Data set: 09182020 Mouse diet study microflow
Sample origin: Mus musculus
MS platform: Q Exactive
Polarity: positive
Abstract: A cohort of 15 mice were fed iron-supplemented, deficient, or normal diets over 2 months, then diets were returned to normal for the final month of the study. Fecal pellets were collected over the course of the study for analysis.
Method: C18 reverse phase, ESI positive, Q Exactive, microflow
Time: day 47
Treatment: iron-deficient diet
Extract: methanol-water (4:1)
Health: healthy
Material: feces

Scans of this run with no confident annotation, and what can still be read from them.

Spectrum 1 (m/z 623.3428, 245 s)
86.097,0.09 "C5H12N+"
120.081,0.05 "C8H10N+"
180.102,0.08 "C10H14NO2+"
299.139,0.41 "C17H19N2O3+"
301.157,0.04
343.164,0.11
344.174,0.04
359.159,0.05 "C19H23N2O5+"
373.176,0.31 "C20H25N2O5+"
466.234,1.00 "C26H32N3O5+"
467.241,0.17 "C26H33N3O5+•"
498.260,0.08 "C27H36N3O6+"
499.269,0.16 "C29H39O7+"
591.317,0.69 "C33H43N4O6+"
-> Likely formula C34H46N4O7 ([M+H]+, ion C34H47N4O7+). (p = 0.73)

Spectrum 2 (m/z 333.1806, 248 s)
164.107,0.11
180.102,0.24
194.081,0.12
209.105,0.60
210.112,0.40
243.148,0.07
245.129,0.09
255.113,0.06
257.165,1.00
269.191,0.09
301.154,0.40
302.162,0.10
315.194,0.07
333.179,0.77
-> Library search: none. Candidate ion formulas, none certain: C18H25N2O4+ 0.69. Top candidate: [M+H]+ of C18H24N2O4. Under C18H25N2O4+: assigned ions: 301.154 C17H21N2O3+, 257.165 C16H21N2O+, 255.113 C15H15N2O2+, 245.129 C14H17N2O2+, 210.112 C11H16NO3+, 194.081 C10H12NO3+, 180.102 C10H14NO2+, 164.107 C10H14NO+. Neutral losses: CH4O to 301.154.

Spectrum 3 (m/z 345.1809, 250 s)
86.097,0.01
105.070,0.07 "C8H9+"
117.037,0.12
159.117,0.01
186.095,0.01
202.084,0.05
202.123,1.00 "C13H16NO+"
213.125,0.01
214.090,0.02
220.097,0.01
230.118,0.49 "C14H16NO2+"
311.727,0.01
327.165,0.01
327.233,0.01
-> Ion formula probably C19H25N2O4+. This spectrum alone may not be enough to confirm it. (p = 0.61).
Chance of each structure for C19H24N2O4 [M+H]+: CC(C)C(NC(=O)C=Cc1ccccc1)C(=O)N1CCCC1C(=O)O (9%); O=C(O)C1CCCN1C(=O)C1CCCN1C(=O)CCc1ccccc1 (in silico) (4%); other (87%)
